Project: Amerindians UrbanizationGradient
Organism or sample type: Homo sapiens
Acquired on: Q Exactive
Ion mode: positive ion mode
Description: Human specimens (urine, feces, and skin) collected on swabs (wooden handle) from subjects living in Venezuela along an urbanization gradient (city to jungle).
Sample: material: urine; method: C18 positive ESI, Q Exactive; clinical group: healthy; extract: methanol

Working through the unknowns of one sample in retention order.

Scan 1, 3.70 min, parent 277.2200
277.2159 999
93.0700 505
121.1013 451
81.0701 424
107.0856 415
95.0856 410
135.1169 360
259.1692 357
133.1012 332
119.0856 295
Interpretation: Formula: undetermined. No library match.

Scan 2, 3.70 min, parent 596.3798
204.0869 999 C8H14NO5+
138.0550 916 C7H8NO2+
126.0551 711 C6H8NO2+
186.0762 373 C8H12NO4+
168.0657 370 C8H10NO3+
144.0656 195 C6H10NO3+
295.1436 170
84.0446 167 C4H6NO+
180.1020 143 C10H14NO2+
166.0864 95 C9H12NO2+
Interpretation: Tentatively CC(=O)NC1C(OC2CC3C4CCC(C(C)CCC(=O)O)C4(C)CCC3C3(C)CCC(O)CC23)OC(CO)C(O)C1O or a related isomer (C32H53NO9, [M+H]+). Likely class: Steroids and steroid derivatives. Confidence 0.52.
Chance of each structure for C32H53NO9 [M+H]+: CC(=O)NC1C(OC2CC3C4CCC(C(C)CCC(=O)O)C4(C)CCC3C3(C)CCC(O)CC23)OC(CO)C(O)C1O: 0.11; CC(=O)NC1C(OC2CCC3(C)C(C2)CC(O)C2C3CCC3(C)C(C(C)CCC(=O)O)CCC23)OC(CO)C(O)C1O: 0.08; CC(=O)NC1C(OC2CC3CC(O)CCC3(C)C3CCC4(C)C(C(C)CCC(=O)O)CCC4C23)OC(CO)C(O)C1O: 0.05; CC(=O)NC1C(OC2CCC3(C)C(CCC4C3CC(O)C3(C)C(C(C)CCC(=O)O)CCC43)C2)OC(CO)C(O)C1O: 0.05; CC(=O)NC1C(OC2CCC3(C)C(C2)C(O)CC2C4CCC(C(C)CCC(=O)O)C4(C)CCC23)OC(CO)C(O)C1O: 0.04; not listed: 0.67

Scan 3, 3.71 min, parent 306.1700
122.0271 999
180.1021 822 C10H14NO2+
69.0703 568 C5H9+
130.0500 508 C5H8NO3+
164.0378 429
201.1307 308
151.0755 300 C9H11O2+
83.0857 279 C6H11+
182.1179 194 C10H16NO2+
181.1055 165
Interpretation: Best ion formula, uncertain: C17H24NO4+. A better scan would help confirm this. Confidence 0.78.

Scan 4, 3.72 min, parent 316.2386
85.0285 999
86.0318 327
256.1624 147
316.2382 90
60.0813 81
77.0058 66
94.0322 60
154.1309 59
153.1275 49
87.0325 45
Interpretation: By mass alone: 85.0285 C4H5O2+, 60.0813 C3H10N+. Possible markers: 85.0285 (the acylcarnitine marker). Formula: undetermined. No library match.

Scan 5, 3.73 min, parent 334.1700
130.0500 999 C5H8NO3+
122.0271 318 C3H8NO2S+
84.0446 172 C4H6NO+
228.1419 156 C12H22NOS+
118.0322 155 C4H8NOS+
135.1169 148 C10H15+
153.1276 145 C10H17O+
270.1523 134 C14H24NO2S+
76.0218 108 C2H6NS+
164.0378 88 C5H10NO3S+
Interpretation: Best ion formula, uncertain: C15H28NO5S+. Confidence 0.63.

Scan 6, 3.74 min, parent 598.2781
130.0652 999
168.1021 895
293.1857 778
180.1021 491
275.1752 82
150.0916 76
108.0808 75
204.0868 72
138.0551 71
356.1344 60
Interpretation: By mass alone: 150.0916 C9H12NO+, 130.0652 C9H8N+, 108.0808 C7H10N+. Possible markers: 130.0652 (indole methylene). Formula: undetermined. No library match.

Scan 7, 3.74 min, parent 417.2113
177.1639 999 C13H21+
223.1696 934 C14H23O2+
121.1013 848 C9H13+
95.0856 586 C7H11+
205.1590 585 C14H21O+
187.1483 550 C14H19+
93.0700 483 C7H9+
81.0701 426 C6H9+
163.1483 402 C12H19+
107.0856 373 C8H11+
Interpretation: Best ion formula, uncertain: C20H33O9+. Confidence 0.63.

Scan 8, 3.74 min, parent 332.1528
122.0271 999 C3H8NO2S+
164.0377 452 C5H10NO3S+
109.1013 182 C8H13+
76.0218 121 C2H6NS+
118.0322 116 C4H8NOS+
146.0271 106 C5H8NO2S+
133.1012 99 C10H13+
107.0856 63 C8H11+
81.0701 52 C6H9+
151.1119 50 C10H15O+
Interpretation: Ion C15H26NO5S+, likely [M+H]+ of C15H25NO5S; structure open. Confidence 0.90.

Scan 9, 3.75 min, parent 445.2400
81.0701 999 C6H9+
251.2007 937 C16H27O2+
83.0857 831 C6H11+
95.0856 752 C7H11+
121.1013 641 C9H13+
109.1013 624 C8H13+
67.0547 609 C5H7+
135.1169 600 C10H15+
93.0700 595 C7H9+
69.0703 517 C5H9+
Interpretation: Best ion formula, uncertain: C20H38NaO9+. This ion alone may not settle the call. Confidence 0.71.

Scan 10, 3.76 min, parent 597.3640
385.3105 999 C26H41O2+
126.0550 455
204.0868 420
367.2999 353 C26H39O+
349.2893 307
129.0910 256 C7H13O2+
130.0652 237
138.0550 223
168.1020 220
145.1012 203 C11H13+
Interpretation: Best ion formula, uncertain: C32H53O10+. Confidence 0.81.

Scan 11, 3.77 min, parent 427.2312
83.0857 999 C6H11+
81.0701 930 C6H9+
95.0856 821 C7H11+
121.1013 707 C9H13+
93.0700 706 C7H9+
67.0546 693 C5H7+
107.0856 670 C8H11+
99.0806 659 C6H11O+
251.2008 643 C16H27O2+
109.1013 639 C8H13+
Interpretation: Ion C20H36NaO8+, likely [M+Na]+ of C20H36O8; structure open. A better scan would help confirm this. Confidence 0.81.

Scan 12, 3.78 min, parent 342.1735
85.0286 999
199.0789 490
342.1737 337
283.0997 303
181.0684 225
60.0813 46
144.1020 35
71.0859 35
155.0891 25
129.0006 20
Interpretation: Losses from the precursor: C3H9N to 283.0997. Formula candidates: C17H28NO4S+ 0.87. If right, neutral C17H27NO4S, [M+H]+. Assuming C17H28NO4S+: fragment formulas: 283.0997 C14H19O4S+, 199.0789 C10H15O2S+, 181.0684 C10H13OS+, 85.0286 C4H5O2+, 60.0813 C3H10N+. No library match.

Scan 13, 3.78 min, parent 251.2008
209.1174 999
81.0701 721 C6H9+
95.0856 604 C7H11+
67.0547 555 C5H7+
251.2005 454 C16H27O2+ (precursor)
121.1012 446 C9H13+
93.0700 348 C7H9+
233.1537 337
109.1013 335 C8H13+
135.1169 306 C10H15+
Interpretation: Composition C16H27O2+; not identified further. Confidence 1.00.

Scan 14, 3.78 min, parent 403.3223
385.3103 999 C26H41O2+
95.0856 471 C7H11+
99.0441 457 C5H7O2+
122.0271 413
145.1012 390 C11H13+
164.0377 358
81.0701 350 C6H9+
253.1952 302
129.0911 299 C7H13O2+
107.0856 295 C8H11+
Interpretation: Likely CC(CCC(O)CCO)C1CCC2C3C(O)CC4CC(O)CCC4(C)C3CC(O)C12C or a close isomer (C26H46O5, [M+H-2H2O]+). Confidence 0.81.
Chance of each structure for C26H46O5 [M+H-2H2O]+: CC(O)C(O)CCC(C)C1CCC2C3C(O)CC4CC(O)CCC4(C)C3CC(O)C12C: 0.19; CC(CCC(O)CCO)C1CCC2C3C(O)CC4CC(O)CCC4(C)C3CC(O)C12C: 0.13; not listed: 0.68

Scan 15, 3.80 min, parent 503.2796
85.0286 999 C4H5O2+
503.2789 626 C24H43N2O7S+ (precursor)
162.1127 428 C7H16NO3+
281.1745 276 C16H25O4+
95.0856 196 C7H11+
60.0813 161 C3H10N+
81.0701 130 C6H9+
130.0864 123 C6H12NO2+
122.0271 121 C3H8NO2S+
144.1020 109 C7H14NO2+
Interpretation: Best ion formula, uncertain: C24H43N2O7S+. Confidence 0.67.
Chance of each structure for C24H42N2O7S [M+H]+: CCCCCCCC=CC(CC(=O)OC(CC(=O)[O-])C[N+](C)(C)C)SCC(NC(C)=O)C(=O)O (in silico): 0.10; CCCCCCCC=CC(CC(=O)OC(CCC(=O)[O-])[N+](C)(C)C)SCC(NC(C)=O)C(=O)O (in silico): 0.04; not listed: 0.86

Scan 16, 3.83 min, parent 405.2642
99.0441 999 C5H7O2+
122.0271 847
164.0378 739
369.2434 583 C24H33O3+
405.2671 412 C24H37O5+ (precursor)
71.0495 389 C4H7O+
97.0649 366 C6H9O+
117.0547 345 C5H9O3+
209.1327 306 C16H17+
351.2325 283 C24H31O2+
Interpretation: Ion C24H37O5+, likely [M+H]+ of C24H36O5; structure open. Likely class: Steroids and steroid derivatives. Confidence 0.78.
Chance of each structure for C24H36O5 [M+H]+: 7alpha,12alpha-dihydroxy-3-oxochol-4-en-24-oate, CC(CCC(=O)O)C1CCC2C3C(O)CC4=CC(=O)CCC4(C)C3CC(O)C12C: 0.06; 3alpha,12alpha-Dihydroxy-6-oxo-5beta-chol-7-en-24-oic Acid, CC(CCC(=O)O)C1CCC2C3=CC(=O)C4CC(O)CCC4(C)C3CC(O)C21C: 0.06; not listed: 0.88

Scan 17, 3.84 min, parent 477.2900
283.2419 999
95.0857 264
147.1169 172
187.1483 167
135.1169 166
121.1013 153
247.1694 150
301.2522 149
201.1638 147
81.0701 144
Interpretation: By mass alone: 147.1169 C11H15+, 135.1169 C10H15+, 121.1013 C9H13+, 95.0857 C7H11+, 81.0701 C6H9+. Formula candidates: C24H47O5P2+ 0.16. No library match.

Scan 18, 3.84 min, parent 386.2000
160.0607 999 C6H10NO4+
114.0551 507 C5H8NO2+
69.0703 396 C5H9+
322.1835 307 C18H28NO2S+
308.1674 274 C17H26NO2S+
85.0286 267 C4H5O2+
142.0500 234 C6H8NO3+
88.0395 201 C3H6NO2+
81.0701 166 C6H9+
95.0856 153 C7H11+
Interpretation: Best ion formula, uncertain: C19H32NO5S+. Confidence 0.81.

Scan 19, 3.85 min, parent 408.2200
155.1431 999 C10H19O+
137.1325 490 C10H17+
215.1643 282 C12H23O3+
81.0701 275 C6H9+
95.0856 171 C7H11+
197.1534 65 C12H21O2+
354.2807 51
161.1326 49 C12H17+
337.2523 43
179.1432 40 C12H19O+
Interpretation: Ion C18H34NO9+, likely [M+NH4]+ of C18H30O9; structure open. Confidence 0.82.

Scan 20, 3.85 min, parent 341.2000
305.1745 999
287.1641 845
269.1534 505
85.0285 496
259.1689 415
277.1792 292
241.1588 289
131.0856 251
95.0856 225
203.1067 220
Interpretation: By mass alone: 131.0856 C10H11+, 95.0856 C7H11+, 85.0285 C4H5O2+. Formula: undetermined. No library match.

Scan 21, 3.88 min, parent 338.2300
85.0286 999 C4H5O2+
338.2324 742 C19H32NO4+ (precursor)
135.1168 253 C10H15+
133.1012 249 C10H13+
60.0813 191 C3H10N+
93.0700 125 C7H9+
159.1170 91 C12H15+
177.1275 82 C12H17O+
149.1326 81 C11H17+
279.1589 74 C16H23O4+
Interpretation: Ion C19H32NO4+, likely [M+H]+ of C19H31NO4; structure open. Confidence 0.80.

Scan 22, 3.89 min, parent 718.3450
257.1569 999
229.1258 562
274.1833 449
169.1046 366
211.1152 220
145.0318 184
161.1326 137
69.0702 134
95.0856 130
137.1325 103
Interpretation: By mass alone: 161.1326 C12H17+, 137.1325 C10H17+, 95.0856 C7H11+, 69.0702 C5H9+. Formula candidates: C32H57NNaO13S+ 0.17. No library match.

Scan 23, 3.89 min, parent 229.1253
169.1047 999 C10H17S+
229.1254 474 C12H21O2S+ (precursor)
127.0213 225 C6H7OS+
85.0108 199 C4H5S+
140.1434 195
183.1202 147 C11H19S+
145.0318 125 C6H9O2S+
211.1151 99 C12H19OS+
81.0701 97 C6H9+
147.1168 92 C11H15+
Interpretation: Best ion formula, uncertain: C12H21O2S+. Confidence 0.78.

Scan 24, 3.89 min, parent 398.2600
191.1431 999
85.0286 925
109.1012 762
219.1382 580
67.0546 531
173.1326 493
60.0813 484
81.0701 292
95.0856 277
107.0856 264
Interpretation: By mass alone: 173.1326 C13H17+, 109.1012 C8H13+, 107.0856 C8H11+, 95.0856 C7H11+, 85.0286 C4H5O2+, 81.0701 C6H9+, 67.0546 C5H7+, 60.0813 C3H10N+. Possible markers: 85.0286 (the acylcarnitine marker). Formula: undetermined. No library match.

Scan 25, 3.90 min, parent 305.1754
180.1020 999
287.1643 443 C18H23O3+
305.1754 443 C18H25O4+ (precursor)
269.1535 409 C18H21O2+
95.0856 225 C7H11+
81.0701 217 C6H9+
203.1068 200 C13H15O2+
241.1590 198 C17H21O+
259.1693 172 C17H23O2+
166.0864 159
Interpretation: Composition C18H25O4+; not identified further. Confidence 1.00.

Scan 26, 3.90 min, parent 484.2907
255.2108 999 C19H27+
273.2211 584 C19H29O+
141.0183 226 C6H5O4+
291.2314 161 C19H31O2+
215.1797 104 C16H23+
145.1012 85 C11H13+
256.2141 77
199.1482 76 C15H19+
173.1327 58 C13H17+
147.1169 56 C11H15+
Interpretation: Likely Androsterone glucuronide, CC12CCC3C(CCC4CC(OC5OC(C(=O)O)C(O)C(O)C5O)CCC43C)C1CCC2=O or a close isomer (C25H38O8, [M+NH4]+). Confidence 0.75.
Chance of each structure for C25H38O8 [M+NH4]+: Androsterone glucuronide, CC12CCC3C(CCC4CC(OC5OC(C(=O)O)C(O)C(O)C5O)CCC43C)C1CCC2=O: 0.75; 5alpha-dihydrotestosterone 17-O-(beta-glucuronate), CC12CCC(=O)CC1CCC1C2CCC2(C)C(OC3OC(C(=O)O)C(O)C(O)C3O)CCC12: 0.05; not listed: 0.20

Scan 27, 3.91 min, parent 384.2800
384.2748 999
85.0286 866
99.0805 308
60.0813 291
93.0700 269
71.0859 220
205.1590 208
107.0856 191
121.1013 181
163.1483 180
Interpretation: By mass alone: 163.1483 C12H19+, 121.1013 C9H13+, 107.0856 C8H11+, 93.0700 C7H9+, 85.0286 C4H5O2+, 71.0859 C5H11+, 60.0813 C3H10N+. Possible markers: 85.0286 (the acylcarnitine marker). Formula: undetermined. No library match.

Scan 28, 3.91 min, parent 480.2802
148.0758 999
333.1445 776
251.2007 447 C16H27O2+
273.1232 441
269.2111 271 C16H29O3+
233.1903 207 C16H25O+
81.0701 188 C6H9+
205.1954 175 C15H25+
95.0856 169 C7H11+
121.1013 156 C9H13+
Interpretation: Best ion formula, uncertain: C22H42NO10+. A better scan would help confirm this. Confidence 0.71.

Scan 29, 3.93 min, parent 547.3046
547.3047 999 C26H47N2O8S+ (precursor)
85.0286 477 C4H5O2+
122.0271 395 C3H8NO2S+
111.0441 377 C6H7O2+
414.3006 349
223.1696 254 C14H23O2+
60.0813 223 C3H10N+
130.0500 219 C5H8NO3+
325.2009 177 C18H29O5+
164.0378 169 C5H10NO3S+
Interpretation: Ion C26H47N2O8S+, likely [M+NH4]+ of C26H43NO8S; structure open. Likely class: Steroids and steroid derivatives. A better scan would help confirm this. Confidence 0.84.
Chance of each structure for C26H43NO8S [M+NH4]+: CC(CCC(=O)NCC(=O)O)C1CCC2C3C(O)CC4CC(OS(=O)(=O)O)CCC4(C)C3CCC12C: 0.17; glycodeoxycholic acid 3-sulfate, CC(CCC(=O)NCC(=O)O)C1CCC2C3CCC4CC(OS(=O)(=O)O)CCC4(C)C3CC(O)C12C: 0.04; glycochenodeoxycholic acid 7-sulfate, CC(CCC(=O)NCC(=O)O)C1CCC2C3C(OS(=O)(=O)O)CC4CC(O)CCC4(C)C3CCC12C: 0.03; not listed: 0.76

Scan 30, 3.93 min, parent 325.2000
130.0500 999
85.0286 734 C4H5O2+
147.0765 398
95.0856 351 C7H11+
129.0658 306
81.0701 265 C6H9+
84.0446 259
161.1326 248 C12H17+
179.1431 240 C12H19O+
165.1276 168 C11H17O+
Interpretation: Composition C18H29O5+; not identified further. A better scan would help confirm this. Confidence 0.95.

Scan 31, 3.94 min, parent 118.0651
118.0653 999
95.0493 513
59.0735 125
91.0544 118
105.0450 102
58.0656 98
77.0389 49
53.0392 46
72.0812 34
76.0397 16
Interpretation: Composition C8H8N+; not identified further.

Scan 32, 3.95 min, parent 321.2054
287.1636 999 C18H23O3+
81.0701 814 C6H9+
259.1689 769 C17H23O2+
305.1737 706 C18H25O4+
165.0911 670 C10H13O2+
269.1533 643 C18H21O2+
287.1999 639
95.0857 637 C7H11+
93.0700 622 C7H9+
133.1013 590 C10H13+
Interpretation: Ion C19H29O4+, likely [M+H]+ of C19H28O4; structure open. Confidence 0.82.
Chance of each structure for C19H28O4 [M+H]+: 3-HYDROXY-4-(SUCCIN-2-YL)-CARYOLANE delta-LACTONE, CC12CCC3C(CC3(C)C)C3(C1)OC(=O)CC(C(=O)O)C3CC2: 0.39; CC1(CO)C(O)CCC2(C)C(C=CC3=CCOC3=O)CCCC12: 0.05; CC1(C(=O)O)CCCC2(C)C3CCC4(O)CC3(CCC12)CC4=O: 0.03; not listed: 0.53

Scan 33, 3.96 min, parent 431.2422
255.2108 999 C19H27+
145.1013 422 C11H13+
161.1326 275 C12H17+
147.1169 207 C11H15+
159.1170 185 C12H15+
431.2435 135 C25H35O6+ (precursor)
133.1012 124 C10H13+
256.2141 99
173.1327 99 C13H17+
414.3007 95
Interpretation: Likely Androsterone glucuronide, CC12CCC3C(CCC4CC(OC5OC(C(=O)O)C(O)C(O)C5O)CCC43C)C1CCC2=O or a close isomer (C25H38O8, [M+H-2H2O]+). Likely class: Steroids and steroid derivatives. Confidence 0.81.
Chance of each structure for C25H38O8 [M+H-2H2O]+: Androsterone glucuronide, CC12CCC3C(CCC4CC(OC5OC(C(=O)O)C(O)C(O)C5O)CCC43C)C1CCC2=O: 0.81; 5alpha-dihydrotestosterone 17-O-(beta-glucuronate), CC12CCC(=O)CC1CCC1C2CCC2(C)C(OC3OC(C(=O)O)C(O)C(O)C3O)CCC12: 0.06; not listed: 0.13

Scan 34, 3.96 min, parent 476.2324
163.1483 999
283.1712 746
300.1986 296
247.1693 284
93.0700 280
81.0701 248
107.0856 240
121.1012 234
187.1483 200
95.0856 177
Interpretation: Losses from the precursor: C6H8O6 to 300.1986. By mass alone: 163.1483 C12H19+, 121.1012 C9H13+, 107.0856 C8H11+, 95.0856 C7H11+, 93.0700 C7H9+, 81.0701 C6H9+. Formula candidates: C22H40NO6P2+ 0.24; C22H38NO8S+ 0.14. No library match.
